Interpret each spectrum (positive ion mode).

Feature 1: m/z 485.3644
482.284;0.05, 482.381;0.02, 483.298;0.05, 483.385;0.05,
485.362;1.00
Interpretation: The ion is C29H50NaO4+. This ion alone may not settle the call. RT 494 s.

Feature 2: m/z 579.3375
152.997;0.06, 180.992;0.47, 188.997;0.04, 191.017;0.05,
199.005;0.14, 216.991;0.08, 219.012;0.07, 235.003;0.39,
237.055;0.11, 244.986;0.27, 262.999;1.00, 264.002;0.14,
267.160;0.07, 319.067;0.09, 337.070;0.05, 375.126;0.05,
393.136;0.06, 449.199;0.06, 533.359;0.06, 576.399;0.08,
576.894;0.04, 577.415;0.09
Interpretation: Tentative composition C28H52O10P+. This ion alone may not settle the call. RT 494 s.

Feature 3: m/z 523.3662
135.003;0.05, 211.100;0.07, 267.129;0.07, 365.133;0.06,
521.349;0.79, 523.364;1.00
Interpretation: Tentative composition C28H52NaO7+. A better scan would help confirm this. RT 515 s.

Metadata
Species: Homo sapiens
Instrument: impact
Study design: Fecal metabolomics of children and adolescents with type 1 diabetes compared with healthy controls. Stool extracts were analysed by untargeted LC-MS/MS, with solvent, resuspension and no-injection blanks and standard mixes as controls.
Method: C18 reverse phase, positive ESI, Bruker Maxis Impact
Extract: methanol-water (1:1)
Clinical group: type 1 diabetes
Material: feces
Title: SEED Grants - - Fecal
Tags: GNPS, SEED Grants, Metabolomics, Fecal
Accession: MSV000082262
